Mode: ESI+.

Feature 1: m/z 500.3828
# over 70%
59.050 [C3H7O+]
# 30 to 70%
117.091 [C6H13O2+]
# 10 to 30%
175.133 [C9H19O3+]
# up to 10%
57.034 [C3H5O+], 71.050 [C4H7O+], 81.070, 95.049 [C6H7O+], 95.086 [C7H11+], 99.044 [C5H7O2+], 99.081 [C6H11O+], 107.086 [C8H11+], 109.065, 109.101, 115.076, 121.101, 123.081, 125.096, 137.096, 149.097, 183.102, 233.174 [C12H25O4+], 447.350
Tentatively PPG (8), CC(O)COC(C)COC(C)COC(C)COC(C)COC(C)COC(C)COC(C)CO (C24H50O9, [M+NH4]+). Estimated probability 0.59. Eluted at 187 s.
Possible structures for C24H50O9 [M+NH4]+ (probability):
- 0.59 PPG (8), CC(O)COC(C)COC(C)COC(C)COC(C)COC(C)COC(C)COC(C)CO
- 0.08 CC(O)COC(C)COC(C)COC(C)COCC(C)OCC(C)OCC(C)OCC(C)O
- 0.33 other

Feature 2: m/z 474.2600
# over 70%
213.112 [C11H17O4+], 227.128 [C12H19O4+], 231.123
# 30 to 70%
83.086 [C6H11+], 95.086 [C7H11+], 107.086 [C8H11+], 111.080 [C7H11O+], 125.096, 163.112 [C11H15O+], 175.097 [C8H15O4+], 189.112 [C9H17O4+], 245.138, 439.232
# 10 to 30%
59.050 [C3H7O+], 81.070 [C6H9+], 93.070 [C7H9+], 97.101 [C7H13+], 99.044 [C5H7O2+], 121.101 [C9H13+], 135.117 [C10H15+], 149.096 [C10H13O+], 283.153
Best ion formula, uncertain: C21H42NNaO7P+. This spectrum alone may not be enough to confirm it. Estimated probability 0.72. Eluted at 187 s.

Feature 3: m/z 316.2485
# over 70%
149.060 [C9H9O2+]
# 30 to 70%
175.097 [C8H15O4+]
# 10 to 30%
59.050 [C3H7O+], 81.070 [C6H9+], 83.086 [C6H11+], 93.070 [C7H9+], 95.086 [C7H11+], 105.034 [C7H5O+], 107.086 [C8H11+], 109.101 [C8H13+], 111.081 [C7H11O+], 125.096, 129.091 [C7H13O2+], 150.063, 157.086 [C8H13O3+]
# up to 10%
55.055 [C4H7+], 67.055 [C5H7+], 69.070 [C5H9+], 97.065 [C6H9O+], 97.101 [C7H13+], 99.081 [C6H11O+], 141.091 [C8H13O2+]
Ion formula C17H34NO4+; adduct and structure open. A better scan would help confirm this. Estimated probability 0.98. Eluted at 188 s.

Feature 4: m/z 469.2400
# over 70%
469.240 [precursor]
# 30 to 70%
125.096
# 10 to 30%
83.086 [C6H11+], 93.070 [C7H9+], 97.101 [C7H13+], 99.044 [C5H7O2+], 107.086 [C8H11+], 133.101 [C10H13+], 140.068, 183.102 [C10H15O3+], 189.112 [C9H17O4+], 211.094 [C9H16NaO4+], 225.111 [C10H18NaO4+], 227.128 [C12H19O4+], 281.136 [C13H22NaO5+]
# up to 10%
55.055 [C4H7+], 81.070 [C6H9+], 95.086 [C7H11+], 123.080, 135.081 [C9H11O+], 161.096 [C11H13O+], 165.091 [C10H13O2+]
Best ion formula, uncertain: C22H38NaO9+. Estimated probability 0.65. Eluted at 188 s.

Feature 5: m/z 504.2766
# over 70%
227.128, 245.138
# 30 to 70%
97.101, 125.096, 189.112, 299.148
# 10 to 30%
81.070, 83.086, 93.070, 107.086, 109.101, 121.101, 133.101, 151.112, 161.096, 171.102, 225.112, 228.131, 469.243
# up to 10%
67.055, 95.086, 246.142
By mass alone: 133.101 C10H13+, 121.101 C9H13+, 109.101 C8H13+, 107.086 C8H11+, 97.101 C7H13+, 95.086 C7H11+, 93.070 C7H9+, 83.086 C6H11+, 81.070 C6H9+, 67.055 C5H7+. Tentative formulas, best first: C28H42NO5S+, score 0.12. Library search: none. Eluted at 188 s.

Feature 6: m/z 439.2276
# over 70%
439.230 [precursor]
# 10 to 30%
107.086 [C8H11+], 121.101 [C9H13+], 125.096, 149.096 [C10H13O+], 213.112 [C11H17O4+], 227.128 [C12H19O4+]
# up to 10%
81.070 [C6H9+], 83.086 [C6H11+], 93.070 [C7H9+], 95.049 [C6H7O+], 95.086 [C7H11+], 97.101 [C7H13+], 99.044 [C5H7O2+], 101.060 [C5H9O2+], 109.065 [C7H9O+], 109.101 [C8H13+], 111.081 [C7H11O+], 123.081, 131.086 [C10H11+], 163.112 [C11H15O+], 167.107 [C10H15O2+]
Best ion formula, uncertain: C21H36NaO8+. A better scan would help confirm this. Estimated probability 0.58. Eluted at 188 s.

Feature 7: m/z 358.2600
# over 70%
95.086 [C7H11+], 97.029 [C5H5O2+], 149.060 [C9H9O2+], 153.091 [C9H13O2+], 209.117
# 30 to 70%
69.034 [C4H5O+], 71.049 [C4H7O+], 81.070 [C6H9+], 93.070 [C7H9+], 99.044 [C5H7O2+], 99.080 [C6H11O+], 107.086 [C8H11+], 109.065 [C7H9O+], 109.101 [C8H13+], 121.101 [C9H13+], 123.080, 125.096, 155.107 [C9H15O2+], 183.138 [C11H19O2+], 295.190 [C17H27O4+], 323.185, 323.222 [C19H31O4+]
Best ion formula, uncertain: C19H36NO5+. Estimated probability 0.60. Eluted at 189 s.

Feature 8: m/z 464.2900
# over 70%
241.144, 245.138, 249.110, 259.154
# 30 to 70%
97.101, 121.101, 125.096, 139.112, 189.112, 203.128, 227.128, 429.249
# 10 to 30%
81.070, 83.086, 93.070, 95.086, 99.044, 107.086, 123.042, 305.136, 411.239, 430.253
By mass alone: 121.101 C9H13+, 107.086 C8H11+, 97.101 C7H13+, 95.086 C7H11+, 93.070 C7H9+, 83.086 C6H11+, 81.070 C6H9+. No formula scored well. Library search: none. Eluted at 189 s.

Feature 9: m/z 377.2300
# over 70%
149.060 [C9H9O2+]
# 30 to 70%
377.231 [precursor]
# 10 to 30%
59.050 [C3H7O+], 81.070 [C6H9+], 93.070 [C7H9+], 95.086 [C7H11+], 99.044 [C5H7O2+], 99.081 [C6H11O+], 105.034 [C7H5O+], 107.086 [C8H11+], 109.101 [C8H13+], 119.086 [C9H11+], 121.101 [C9H13+], 123.080, 125.096, 133.101 [C10H13+], 137.096 [C9H13O+], 150.063, 151.112 [C10H15O+], 153.091 [C9H13O2+], 155.107 [C9H15O2+], 215.128 [C11H19O4+]
Best ion formula, uncertain: C22H33O5+. A better scan would help confirm this. Estimated probability 0.77. Eluted at 190 s.

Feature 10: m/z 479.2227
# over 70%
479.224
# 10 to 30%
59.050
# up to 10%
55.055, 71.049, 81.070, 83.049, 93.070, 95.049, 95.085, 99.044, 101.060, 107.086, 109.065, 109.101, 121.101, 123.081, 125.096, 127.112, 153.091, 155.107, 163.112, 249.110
By mass alone: 121.101 C9H13+, 109.101 C8H13+, 107.086 C8H11+, 95.085 C7H11+, 93.070 C7H9+, 81.070 C6H9+, 59.050 C3H7O+, 55.055 C4H7+. Tentative formulas, best first: C20H35N2O11+, score 0.18. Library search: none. Eluted at 190 s.

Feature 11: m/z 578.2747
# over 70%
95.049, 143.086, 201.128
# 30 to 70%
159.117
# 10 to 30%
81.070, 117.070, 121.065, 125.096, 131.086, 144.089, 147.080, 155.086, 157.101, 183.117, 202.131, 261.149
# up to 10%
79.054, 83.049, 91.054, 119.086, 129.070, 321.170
By mass alone: 159.117 C12H15+, 157.101 C12H13+, 155.086 C12H11+, 143.086 C11H11+, 131.086 C10H11+, 129.070 C10H9+, 119.086 C9H11+, 117.070 C9H9+, 91.054 C7H7+, 81.070 C6H9+, 79.054 C6H7+. No formula scored well. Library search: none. Eluted at 190 s.

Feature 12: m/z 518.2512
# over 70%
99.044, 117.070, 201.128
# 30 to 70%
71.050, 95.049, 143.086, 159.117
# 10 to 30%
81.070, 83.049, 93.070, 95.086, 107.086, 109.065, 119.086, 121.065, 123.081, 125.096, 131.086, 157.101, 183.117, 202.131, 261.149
By mass alone: 159.117 C12H15+, 157.101 C12H13+, 143.086 C11H11+, 131.086 C10H11+, 119.086 C9H11+, 117.070 C9H9+, 107.086 C8H11+, 95.086 C7H11+, 93.070 C7H9+, 81.070 C6H9+. Tentative formulas, best first: C24H41NO9P+, score 0.29. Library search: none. Eluted at 190 s.

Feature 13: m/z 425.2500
# over 70%
425.254 [precursor]
# 30 to 70%
101.060 [C5H9O2+], 209.115 [C10H18NaO3+]
# 10 to 30%
81.070 [C6H9+], 93.070 [C7H9+], 95.086 [C7H11+], 97.101 [C7H13+], 99.044 [C5H7O2+], 107.086 [C8H11+], 125.096, 163.112 [C11H15O+], 227.128 [C12H19O4+]
# up to 10%
59.050 [C3H7O+], 71.050 [C4H7O+], 83.049 [C5H7O+], 89.060 [C4H9O2+], 109.065 [C7H9O+], 109.101 [C8H13+], 121.101 [C9H13+], 123.080, 135.117 [C10H15+], 265.141 [C13H22NaO4+]
Likely formula C21H38O7 ([M+Na]+, ion C21H38NaO7+). A better scan would help confirm this. Estimated probability 0.70. Eluted at 190 s.

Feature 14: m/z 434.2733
# over 70%
227.128 [C12H19O4+], 229.144 [C12H21O4+], 245.138 [C12H21O5+], 399.239 [C21H35O7+]
# 30 to 70%
67.055 [C5H7+], 109.101 [C8H13+], 125.096, 189.112 [C9H17O4+]
# 10 to 30%
81.070 [C6H9+], 83.086 [C6H11+], 93.070 [C7H9+], 95.086 [C7H11+], 97.101 [C7H13+], 99.044 [C5H7O2+], 107.086 [C8H11+], 111.080 [C7H11O+], 119.086 [C9H11+], 135.081 [C9H11O+], 155.107 [C9H15O2+], 173.117 [C9H17O3+], 213.112 [C11H17O4+], 400.242
Likely formula C21H36O8 ([M+NH4]+, ion C21H40NO8+). A better scan would help confirm this. Estimated probability 0.83. Eluted at 191 s.

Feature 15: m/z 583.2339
# over 70%
143.086 [C11H11+]
# 30 to 70%
95.049 [C6H7O+], 117.070 [C9H9+], 201.127 [C14H17O+], 463.193 [C22H32NaO9+], 523.215 [C24H36NaO11+], 583.235 [precursor]
# 10 to 30%
81.070 [C6H9+], 93.070 [C7H9+], 99.044 [C5H7O2+], 105.070 [C8H9+], 107.086 [C8H11+], 109.065 [C7H9O+], 119.086 [C9H11+], 123.080, 125.096, 131.086 [C10H11+], 140.068, 157.101 [C12H13+], 159.117 [C12H15+], 343.152 [C18H24NaO5+], 403.172 [C20H28NaO7+]
Best ion formula, uncertain: C26H40NaO13+. Estimated probability 0.74. Eluted at 191 s.

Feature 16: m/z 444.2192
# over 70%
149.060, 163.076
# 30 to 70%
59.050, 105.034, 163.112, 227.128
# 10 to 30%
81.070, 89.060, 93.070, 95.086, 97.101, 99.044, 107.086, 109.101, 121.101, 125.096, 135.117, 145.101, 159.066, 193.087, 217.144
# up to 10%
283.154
By mass alone: 145.101 C11H13+, 135.117 C10H15+, 121.101 C9H13+, 109.101 C8H13+, 107.086 C8H11+, 97.101 C7H13+, 95.086 C7H11+, 93.070 C7H9+, 89.060 C4H9O2+, 81.070 C6H9+, 59.050 C3H7O+. Tentative formulas, best first: C25H34NO4S+, score 0.20. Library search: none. Eluted at 192 s.

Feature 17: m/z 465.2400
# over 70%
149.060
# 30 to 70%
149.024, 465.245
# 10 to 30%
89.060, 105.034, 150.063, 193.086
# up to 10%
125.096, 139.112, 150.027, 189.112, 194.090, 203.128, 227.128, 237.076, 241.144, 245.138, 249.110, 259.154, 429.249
By mass alone: 89.060 C4H9O2+. Often a marker: 89.060 (polyethylene glycol unit); isomers are possible. Tentative formulas, best first: C27H33N2O5+, score 0.13. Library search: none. Eluted at 192 s.

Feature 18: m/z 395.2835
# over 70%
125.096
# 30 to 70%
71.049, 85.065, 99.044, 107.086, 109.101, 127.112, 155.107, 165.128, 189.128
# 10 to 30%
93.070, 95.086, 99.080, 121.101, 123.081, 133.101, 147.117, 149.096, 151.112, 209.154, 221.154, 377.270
By mass alone: 147.117 C11H15+, 133.101 C10H13+, 121.101 C9H13+, 109.101 C8H13+, 107.086 C8H11+, 95.086 C7H11+, 93.070 C7H9+. Tentative formulas, best first: C20H43O5S+, score 0.12. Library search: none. Eluted at 193 s.

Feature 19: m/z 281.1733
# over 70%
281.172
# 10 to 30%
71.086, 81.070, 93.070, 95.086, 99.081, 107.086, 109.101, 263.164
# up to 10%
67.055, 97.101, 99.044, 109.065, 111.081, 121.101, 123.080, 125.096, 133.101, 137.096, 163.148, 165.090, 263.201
Losses from the precursor: H2O to 263.164. Tentative formulas, best first: C16H25O4+, score 0.83. The first would be C16H24O4 as [M+H]+. Under C16H25O4+: fragments: 263.164 C16H23O3+, 165.090 C10H13O2+, 163.148 C12H19+, 137.096 C9H13O+, 133.101 C10H13+, 121.101 C9H13+, 111.081 C7H11O+, 109.101 C8H13+, 109.065 C7H9O+, 107.086 C8H11+, 99.081 C6H11O+, 99.044 C5H7O2+, 97.101 C7H13+, 95.086 C7H11+, 93.070 C7H9+, 81.070 C6H9+, 71.086 C5H11+, 67.055 C5H7+. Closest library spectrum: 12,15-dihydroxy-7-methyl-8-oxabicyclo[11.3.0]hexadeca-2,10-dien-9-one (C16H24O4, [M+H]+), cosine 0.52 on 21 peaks; too weak to name it. Eluted at 193 s.

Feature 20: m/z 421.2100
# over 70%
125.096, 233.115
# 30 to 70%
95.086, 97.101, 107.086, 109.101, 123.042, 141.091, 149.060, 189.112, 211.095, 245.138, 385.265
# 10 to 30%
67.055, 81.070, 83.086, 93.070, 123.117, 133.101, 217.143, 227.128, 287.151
By mass alone: 133.101 C10H13+, 123.117 C9H15+, 109.101 C8H13+, 107.086 C8H11+, 97.101 C7H13+, 95.086 C7H11+, 93.070 C7H9+, 83.086 C6H11+, 81.070 C6H9+, 67.055 C5H7+. No formula scored well. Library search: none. Eluted at 194 s.

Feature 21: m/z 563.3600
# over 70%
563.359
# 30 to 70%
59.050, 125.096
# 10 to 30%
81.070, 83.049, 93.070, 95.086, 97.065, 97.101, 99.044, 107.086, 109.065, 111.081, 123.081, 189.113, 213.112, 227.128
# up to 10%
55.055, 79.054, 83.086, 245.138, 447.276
By mass alone: 107.086 C8H11+, 97.101 C7H13+, 95.086 C7H11+, 93.070 C7H9+, 83.086 C6H11+, 81.070 C6H9+, 79.054 C6H7+, 59.050 C3H7O+, 55.055 C4H7+. Tentative formulas, best first: C32H51O8+, score 0.24. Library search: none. Eluted at 194 s.

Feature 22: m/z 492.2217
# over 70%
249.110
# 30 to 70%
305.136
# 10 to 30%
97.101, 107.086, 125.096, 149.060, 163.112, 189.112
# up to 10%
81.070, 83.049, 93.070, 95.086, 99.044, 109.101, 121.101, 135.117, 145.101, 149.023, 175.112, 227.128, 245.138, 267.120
Best ion formula, uncertain: C25H34NO9+. A better scan would help confirm this. Eluted at 195 s.

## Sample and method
Organism: Homo sapiens
Mass spectrometer: Q Exactive
Study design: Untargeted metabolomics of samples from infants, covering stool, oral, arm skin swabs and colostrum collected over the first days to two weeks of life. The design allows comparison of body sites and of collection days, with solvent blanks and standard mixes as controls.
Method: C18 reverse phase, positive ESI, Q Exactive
Material: arm skin swab
Extract: ethanol-water (9:1)
Time: day 2
Accession: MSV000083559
